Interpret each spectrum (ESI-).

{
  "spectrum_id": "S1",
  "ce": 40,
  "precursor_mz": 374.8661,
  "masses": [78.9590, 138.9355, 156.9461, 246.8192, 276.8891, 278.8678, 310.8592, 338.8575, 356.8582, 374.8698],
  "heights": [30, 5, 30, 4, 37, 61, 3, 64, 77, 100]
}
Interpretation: Likely inorganic or metal-containing ion. Estimated probability 0.80. The spectrum may be mixed. RT 889 s.

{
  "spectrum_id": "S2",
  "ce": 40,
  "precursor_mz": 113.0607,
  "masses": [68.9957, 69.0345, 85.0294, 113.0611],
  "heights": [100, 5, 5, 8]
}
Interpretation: Ion C6H9O2-, likely [M-H]- of C6H10O2; structure open. Some main peaks are unassigned, so the spectrum may be mixed. The spectrum may be mixed. RT 889 s.

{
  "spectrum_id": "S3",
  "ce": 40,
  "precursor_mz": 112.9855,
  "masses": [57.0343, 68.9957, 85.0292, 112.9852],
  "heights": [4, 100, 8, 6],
  "label": ["", "CF3- (CO2 lost)", "", "C2F3O2- (precursor)"]
}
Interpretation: [M-H]- of C2HF3O2, probably Trifluoroacetic acid, O=C(O)C(F)(F)F. Class: Carboxylic acids and derivatives. Estimated probability 0.81. RT 889 s.
Possible structures for C2HF3O2 [M-H]- (probability): 0.81 Trifluoroacetic acid, O=C(O)C(F)(F)F | 0.19 none of these

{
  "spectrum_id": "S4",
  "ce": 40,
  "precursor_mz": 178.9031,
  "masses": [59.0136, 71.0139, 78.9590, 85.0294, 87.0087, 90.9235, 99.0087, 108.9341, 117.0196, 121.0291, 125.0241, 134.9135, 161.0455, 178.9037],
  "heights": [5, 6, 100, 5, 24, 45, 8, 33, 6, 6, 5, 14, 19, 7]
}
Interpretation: Formula: undetermined. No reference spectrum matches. The spectrum may be mixed. RT 890 s.

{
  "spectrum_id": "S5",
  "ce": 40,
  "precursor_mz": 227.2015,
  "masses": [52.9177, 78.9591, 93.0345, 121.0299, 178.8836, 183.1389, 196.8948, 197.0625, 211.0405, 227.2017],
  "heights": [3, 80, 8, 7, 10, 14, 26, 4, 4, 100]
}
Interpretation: Best ion formula, uncertain: C14H27O2-. RT 890 s.

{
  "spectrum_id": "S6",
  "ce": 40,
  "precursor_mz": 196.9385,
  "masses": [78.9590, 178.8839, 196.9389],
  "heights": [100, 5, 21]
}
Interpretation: Likely inorganic or metal-containing ion. Estimated probability 0.80. RT 890 s.

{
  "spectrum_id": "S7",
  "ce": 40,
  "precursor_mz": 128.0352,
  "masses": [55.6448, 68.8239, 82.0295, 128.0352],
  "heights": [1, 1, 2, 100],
  "label": ["", "", "C4H4NO- (CH2O2 lost)", "C5H6NO3- (precursor)"]
}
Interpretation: The ion is C5H6NO3-. A better scan would help confirm this. Estimated probability 0.98. RT 892 s.

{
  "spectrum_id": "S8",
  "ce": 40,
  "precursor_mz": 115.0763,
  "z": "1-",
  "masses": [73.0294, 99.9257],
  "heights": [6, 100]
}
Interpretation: Ion C6H11O2-, likely [M-H]- of C6H12O2; structure open. Some main peaks are unassigned, so the spectrum may be mixed. RT 893 s.

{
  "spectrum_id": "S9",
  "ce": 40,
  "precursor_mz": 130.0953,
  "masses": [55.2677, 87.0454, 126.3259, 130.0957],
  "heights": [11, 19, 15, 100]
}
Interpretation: The ion is C7H13O2-. What was isolated is the M+1 isotope of that ion. RT 893 s.

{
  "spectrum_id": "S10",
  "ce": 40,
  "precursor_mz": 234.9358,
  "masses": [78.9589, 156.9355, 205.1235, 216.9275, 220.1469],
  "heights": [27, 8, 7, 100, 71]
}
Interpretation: Likely inorganic or metal-containing ion. Estimated probability 0.80. The spectrum may be mixed. RT 894 s.

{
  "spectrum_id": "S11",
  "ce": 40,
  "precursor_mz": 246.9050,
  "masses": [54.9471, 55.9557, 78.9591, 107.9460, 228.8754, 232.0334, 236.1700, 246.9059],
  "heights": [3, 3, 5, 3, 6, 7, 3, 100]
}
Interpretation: Likely inorganic or metal-containing ion. Estimated probability 0.65. RT 894 s.

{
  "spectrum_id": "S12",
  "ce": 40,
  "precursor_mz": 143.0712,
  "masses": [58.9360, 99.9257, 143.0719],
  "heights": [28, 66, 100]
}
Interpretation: The ion is C7H11O3-. A better scan would help confirm this. The spectrum may be mixed. RT 894 s.

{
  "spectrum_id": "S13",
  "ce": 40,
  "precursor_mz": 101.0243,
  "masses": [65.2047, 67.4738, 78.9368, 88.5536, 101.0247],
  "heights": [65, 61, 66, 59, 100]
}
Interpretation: Best ion formula, uncertain: C4H5O3-. A better scan would help confirm this. The spectrum may be mixed. RT 895 s.

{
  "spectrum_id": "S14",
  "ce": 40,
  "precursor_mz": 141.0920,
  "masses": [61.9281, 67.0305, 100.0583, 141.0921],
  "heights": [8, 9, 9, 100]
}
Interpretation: The ion is C8H13O2-. RT 897 s.

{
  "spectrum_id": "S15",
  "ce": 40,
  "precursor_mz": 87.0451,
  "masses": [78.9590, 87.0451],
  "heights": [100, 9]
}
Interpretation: Best ion formula, uncertain: C4H7O2-. Some main peaks are unassigned, so the spectrum may be mixed. The spectrum may be mixed. RT 897 s.

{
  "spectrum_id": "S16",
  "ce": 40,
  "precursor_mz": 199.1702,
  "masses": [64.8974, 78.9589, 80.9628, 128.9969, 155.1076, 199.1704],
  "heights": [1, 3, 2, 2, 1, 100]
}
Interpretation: Ion C12H23O2-, likely [M-H]- of C12H24O2; structure open. RT 897 s.

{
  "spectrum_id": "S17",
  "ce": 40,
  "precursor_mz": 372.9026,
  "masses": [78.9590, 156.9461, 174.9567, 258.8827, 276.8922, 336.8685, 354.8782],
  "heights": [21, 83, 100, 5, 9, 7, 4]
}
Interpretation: Likely inorganic or metal-containing ion. Estimated probability 0.80. RT 898 s.

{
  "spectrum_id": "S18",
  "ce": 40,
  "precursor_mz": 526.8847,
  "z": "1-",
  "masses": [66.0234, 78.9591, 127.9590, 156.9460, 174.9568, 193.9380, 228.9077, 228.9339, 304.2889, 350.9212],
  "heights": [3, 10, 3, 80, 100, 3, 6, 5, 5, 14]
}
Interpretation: Likely inorganic or metal-containing ion. Estimated probability 0.80. RT 899 s.

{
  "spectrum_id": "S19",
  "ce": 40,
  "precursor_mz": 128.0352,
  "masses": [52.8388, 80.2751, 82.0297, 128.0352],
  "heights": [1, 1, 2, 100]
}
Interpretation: The ion is C5H6NO3-. A better scan would help confirm this. RT 914 s.

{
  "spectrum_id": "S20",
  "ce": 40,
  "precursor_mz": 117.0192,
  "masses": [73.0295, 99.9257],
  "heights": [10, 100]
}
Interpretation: The ion is C4H5O4-. The spectrum may be mixed. RT 915 s.

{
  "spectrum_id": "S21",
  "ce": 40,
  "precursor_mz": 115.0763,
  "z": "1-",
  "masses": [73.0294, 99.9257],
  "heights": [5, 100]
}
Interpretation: Ion C6H11O2-, likely [M-H]- of C6H12O2; structure open. Some main peaks are unassigned, so the spectrum may be mixed. RT 916 s.

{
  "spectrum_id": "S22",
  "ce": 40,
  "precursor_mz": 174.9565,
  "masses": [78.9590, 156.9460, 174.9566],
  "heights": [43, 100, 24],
  "label": ["O3P- metaphosphate", "CH3O5P2- (H2O lost)", "CH5O6P2- (precursor)"]
}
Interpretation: [M-H]- of CH6O6P2, probably Medronic acid, O=P(O)(O)CP(=O)(O)O. Class: Organic phosphonic acids and derivatives. Estimated probability 0.81. RT 916 s.
Possible structures for CH6O6P2 [M-H]- (probability): 0.81 Medronic acid, O=P(O)(O)CP(=O)(O)O | 0.19 none of these

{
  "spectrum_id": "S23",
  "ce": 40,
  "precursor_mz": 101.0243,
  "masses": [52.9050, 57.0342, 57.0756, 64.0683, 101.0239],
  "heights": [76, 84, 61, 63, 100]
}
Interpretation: The ion is C4H5O3-. The spectrum may be mixed. RT 916 s.

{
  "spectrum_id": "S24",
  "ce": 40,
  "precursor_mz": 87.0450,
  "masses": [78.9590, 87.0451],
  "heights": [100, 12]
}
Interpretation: Best ion formula, uncertain: C4H7O2-. Some main peaks are unassigned, so the spectrum may be mixed. The spectrum may be mixed. RT 918 s.

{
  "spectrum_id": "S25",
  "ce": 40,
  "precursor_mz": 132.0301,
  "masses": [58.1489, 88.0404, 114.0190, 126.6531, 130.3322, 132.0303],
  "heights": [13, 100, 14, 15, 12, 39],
  "label": ["", "C3H6NO2- (CO2 lost)", "C4H4NO3- (H2O lost)", "", "", "C4H6NO4- (precursor)"]
}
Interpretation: The ion is C4H6NO4-. Estimated probability 1.00. RT 918 s.

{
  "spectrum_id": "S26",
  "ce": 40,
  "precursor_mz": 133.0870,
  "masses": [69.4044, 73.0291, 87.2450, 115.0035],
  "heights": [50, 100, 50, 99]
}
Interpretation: The ion is C6H13O3-. A better scan would help confirm this. RT 919 s.

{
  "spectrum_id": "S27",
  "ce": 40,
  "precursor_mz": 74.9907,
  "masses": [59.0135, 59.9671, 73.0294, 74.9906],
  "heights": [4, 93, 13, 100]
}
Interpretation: Ion C2H3OS-, likely [M-H]- of C2H4OS; structure open. Estimated probability 0.88. The spectrum may be mixed. RT 919 s.
Possible structures for C2H4OS [M-H]- (probability): 0.43 Thioacetic acid, CC(=O)S | 0.57 none of these

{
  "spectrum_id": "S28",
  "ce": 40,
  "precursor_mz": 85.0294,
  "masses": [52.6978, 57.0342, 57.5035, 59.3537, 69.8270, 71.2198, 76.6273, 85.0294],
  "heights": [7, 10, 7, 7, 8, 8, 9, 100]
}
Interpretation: The ion is C4H5O2-. A better scan would help confirm this. RT 920 s.

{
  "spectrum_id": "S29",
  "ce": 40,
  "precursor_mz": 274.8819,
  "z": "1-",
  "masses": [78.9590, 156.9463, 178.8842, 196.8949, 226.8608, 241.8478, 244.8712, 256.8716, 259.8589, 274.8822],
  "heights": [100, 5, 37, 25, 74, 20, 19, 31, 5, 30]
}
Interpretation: Likely inorganic or metal-containing ion. Estimated probability 0.80. RT 925 s.

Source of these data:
Acquired on: Thermo Q Exactive HF-X Orbitrap
Preparation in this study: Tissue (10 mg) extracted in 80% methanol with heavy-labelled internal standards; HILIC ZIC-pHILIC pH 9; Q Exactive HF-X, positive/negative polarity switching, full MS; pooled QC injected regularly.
Run type: pooled QC
Method: data-dependent MS/MS, negative mode
Sample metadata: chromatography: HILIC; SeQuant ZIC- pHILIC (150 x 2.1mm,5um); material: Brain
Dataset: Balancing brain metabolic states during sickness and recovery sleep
